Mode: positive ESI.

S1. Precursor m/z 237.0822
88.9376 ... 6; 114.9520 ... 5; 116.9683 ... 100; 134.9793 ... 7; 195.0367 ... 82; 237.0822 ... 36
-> Reads as calcium adduct ion (CaC8H21O3S+). Confidence 0.93. It comes off at 4.3 min.

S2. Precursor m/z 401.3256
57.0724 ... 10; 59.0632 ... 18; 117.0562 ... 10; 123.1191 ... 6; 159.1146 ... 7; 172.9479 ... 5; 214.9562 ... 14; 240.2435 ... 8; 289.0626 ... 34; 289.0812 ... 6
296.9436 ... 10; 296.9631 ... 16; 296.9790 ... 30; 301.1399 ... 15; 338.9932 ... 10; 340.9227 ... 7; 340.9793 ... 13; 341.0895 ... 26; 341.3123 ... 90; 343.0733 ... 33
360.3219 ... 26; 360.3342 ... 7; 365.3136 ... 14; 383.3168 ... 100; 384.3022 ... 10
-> Ion formula C23H45O5+; adduct and structure open. A better scan would help confirm this. It comes off at 4.2 min.

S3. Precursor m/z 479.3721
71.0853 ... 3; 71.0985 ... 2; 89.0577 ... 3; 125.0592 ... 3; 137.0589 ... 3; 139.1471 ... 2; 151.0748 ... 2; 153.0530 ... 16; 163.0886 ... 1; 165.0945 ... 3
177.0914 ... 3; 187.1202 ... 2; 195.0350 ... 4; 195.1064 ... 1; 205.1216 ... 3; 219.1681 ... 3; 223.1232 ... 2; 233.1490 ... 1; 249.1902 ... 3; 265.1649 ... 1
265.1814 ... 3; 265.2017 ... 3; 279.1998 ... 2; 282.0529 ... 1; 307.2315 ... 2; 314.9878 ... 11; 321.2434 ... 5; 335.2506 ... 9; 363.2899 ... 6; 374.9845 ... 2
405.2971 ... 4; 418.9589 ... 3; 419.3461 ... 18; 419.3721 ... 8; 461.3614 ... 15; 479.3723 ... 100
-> Ion formula probably C29H51O5+. It comes off at 4.3 min.

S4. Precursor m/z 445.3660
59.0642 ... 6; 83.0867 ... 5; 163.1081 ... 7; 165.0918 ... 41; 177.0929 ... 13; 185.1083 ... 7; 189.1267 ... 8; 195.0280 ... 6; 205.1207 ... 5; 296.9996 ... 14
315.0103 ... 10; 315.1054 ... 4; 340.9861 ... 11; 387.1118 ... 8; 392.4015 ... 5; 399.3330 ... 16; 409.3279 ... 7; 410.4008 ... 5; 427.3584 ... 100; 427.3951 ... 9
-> Ion formula probably C29H49O3+. Confidence 0.88. It comes off at 4.2 min.
Peaks:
  83.0867 C6H11+
  165.0918 C10H13O2+
  189.1267 C13H17O+
  427.3584 C29H47O2+ loss of H2O

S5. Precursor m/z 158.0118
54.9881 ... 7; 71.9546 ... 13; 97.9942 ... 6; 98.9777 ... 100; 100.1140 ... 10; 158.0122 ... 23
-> Likely inorganic or metal-containing ion. Confidence 0.80. It comes off at 4.3 min.

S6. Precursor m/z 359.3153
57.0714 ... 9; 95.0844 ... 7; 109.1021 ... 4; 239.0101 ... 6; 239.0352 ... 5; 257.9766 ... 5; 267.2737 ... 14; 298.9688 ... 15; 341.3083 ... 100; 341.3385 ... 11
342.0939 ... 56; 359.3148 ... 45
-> Ion formula C21H43O4+; adduct and structure open. This ion alone may not settle the call. It comes off at 4.1 min.

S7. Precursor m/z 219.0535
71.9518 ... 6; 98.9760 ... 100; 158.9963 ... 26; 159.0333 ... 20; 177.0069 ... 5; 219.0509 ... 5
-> Likely metal adduct ion. Confidence 0.60. It comes off at 4.1 min.

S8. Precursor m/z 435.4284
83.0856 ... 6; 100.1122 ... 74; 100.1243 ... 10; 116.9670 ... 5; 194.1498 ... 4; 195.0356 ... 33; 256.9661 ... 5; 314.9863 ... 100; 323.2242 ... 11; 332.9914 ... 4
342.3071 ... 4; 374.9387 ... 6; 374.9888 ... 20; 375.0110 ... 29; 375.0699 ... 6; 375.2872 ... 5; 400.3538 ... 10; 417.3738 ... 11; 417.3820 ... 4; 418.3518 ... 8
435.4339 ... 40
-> Ion formula probably C28H55N2O+. A better scan would help confirm this. It comes off at 4.0 min.

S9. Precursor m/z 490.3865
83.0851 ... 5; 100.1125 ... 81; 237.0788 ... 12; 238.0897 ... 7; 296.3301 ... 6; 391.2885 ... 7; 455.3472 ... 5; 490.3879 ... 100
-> C30H52NO4+; most likely C30H51NO4 as [M+H]+. No structure assigned. Confidence 0.84. It comes off at 4.0 min.
Peaks:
  83.0851 C6H11+
  100.1125 C6H14N+
  296.3301 C20H42N+ loss of C10H10O4
  490.3879 precursor

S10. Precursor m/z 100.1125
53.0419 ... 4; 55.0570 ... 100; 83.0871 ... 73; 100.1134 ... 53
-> Ion formula C6H14N+; adduct and structure open. It comes off at 4.1 min.

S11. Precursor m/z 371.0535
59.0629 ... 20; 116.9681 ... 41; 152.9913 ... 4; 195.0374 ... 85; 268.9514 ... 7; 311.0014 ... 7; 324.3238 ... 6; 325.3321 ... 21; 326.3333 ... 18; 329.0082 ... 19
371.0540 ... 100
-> Likely metal adduct ion. A better scan would help confirm this. Confidence 0.76. It comes off at 4.0 min.

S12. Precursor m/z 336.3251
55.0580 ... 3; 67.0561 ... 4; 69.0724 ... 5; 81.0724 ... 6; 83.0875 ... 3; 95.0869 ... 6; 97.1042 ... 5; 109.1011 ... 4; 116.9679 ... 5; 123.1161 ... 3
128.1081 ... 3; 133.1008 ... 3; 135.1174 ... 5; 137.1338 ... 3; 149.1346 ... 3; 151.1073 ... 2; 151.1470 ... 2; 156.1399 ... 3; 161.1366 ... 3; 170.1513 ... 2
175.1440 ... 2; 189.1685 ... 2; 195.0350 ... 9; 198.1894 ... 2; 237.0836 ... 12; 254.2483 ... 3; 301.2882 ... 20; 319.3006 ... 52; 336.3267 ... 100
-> Ion formula C22H42NO+; adduct and structure open. A better scan would help confirm this. Confidence 0.96. It comes off at 4.0 min.
Peaks:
  109.1011 C8H13+
  123.1161 C9H15+
  128.1081 C7H14NO+
  133.1008 C10H13+
  135.1174 C10H15+
  137.1338 C10H17+ loss of C12H25NO
  254.2483 C16H32NO+ loss of C6H10
  301.2882 C22H37+ loss of H2O + NH3
  319.3006 C22H39O+ loss of NH3
  336.3267 precursor

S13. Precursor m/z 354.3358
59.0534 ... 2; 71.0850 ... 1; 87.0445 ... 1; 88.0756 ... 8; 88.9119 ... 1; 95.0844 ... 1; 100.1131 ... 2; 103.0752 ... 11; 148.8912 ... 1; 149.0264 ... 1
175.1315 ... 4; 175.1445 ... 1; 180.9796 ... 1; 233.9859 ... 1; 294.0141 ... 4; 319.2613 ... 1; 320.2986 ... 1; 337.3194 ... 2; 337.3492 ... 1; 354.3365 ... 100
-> Ion formula C22H44NO2+; adduct and structure open. A better scan would help confirm this. Confidence 0.96. It comes off at 4.1 min.
Peaks:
  71.0850 C5H11+
  87.0445 C4H7O2+
  88.0756 C4H10NO+
  100.1131 C6H14N+
  103.0752 C5H11O2+
  354.3365 precursor
Structure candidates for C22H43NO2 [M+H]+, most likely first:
  1-morpholin-4-yloctadecan-1-one, CCCCCCCCCCCCCCCCCC(=O)N1CCOCC1, p=15%
  not listed, p=85%

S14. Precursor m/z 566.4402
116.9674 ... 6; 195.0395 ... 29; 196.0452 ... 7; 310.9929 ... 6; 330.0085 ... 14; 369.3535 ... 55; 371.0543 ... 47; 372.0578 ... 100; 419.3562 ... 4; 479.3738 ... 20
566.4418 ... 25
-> Ion formula probably C33H60NO6+. A better scan would help confirm this. Much of the strong signal is not assigned to this ion. It comes off at 4.3 min.

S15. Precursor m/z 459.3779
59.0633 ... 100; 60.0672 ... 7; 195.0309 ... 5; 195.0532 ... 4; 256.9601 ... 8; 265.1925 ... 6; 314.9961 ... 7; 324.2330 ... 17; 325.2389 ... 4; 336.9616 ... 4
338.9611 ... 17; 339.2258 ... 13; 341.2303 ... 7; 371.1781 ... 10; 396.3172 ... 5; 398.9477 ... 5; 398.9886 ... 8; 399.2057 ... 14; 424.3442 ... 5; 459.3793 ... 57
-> Ion formula probably C25H51N2O5+. This ion alone may not settle the call. It comes off at 4.2 min.

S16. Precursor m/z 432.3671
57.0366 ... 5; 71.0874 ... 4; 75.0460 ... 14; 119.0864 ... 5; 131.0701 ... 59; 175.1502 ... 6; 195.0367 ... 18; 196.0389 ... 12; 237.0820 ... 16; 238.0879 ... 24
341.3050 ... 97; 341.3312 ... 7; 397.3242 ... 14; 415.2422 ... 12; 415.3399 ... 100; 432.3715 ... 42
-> Ion formula C24H50NO5+; adduct and structure open. It comes off at 4.3 min.

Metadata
Organism or sample type: Homo sapiens
Study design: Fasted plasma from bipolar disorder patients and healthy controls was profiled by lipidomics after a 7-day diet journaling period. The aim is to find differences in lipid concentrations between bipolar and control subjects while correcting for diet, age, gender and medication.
Method: positive mode QTOF
Clinical group: healthy control
Material: fasted plasma
Project: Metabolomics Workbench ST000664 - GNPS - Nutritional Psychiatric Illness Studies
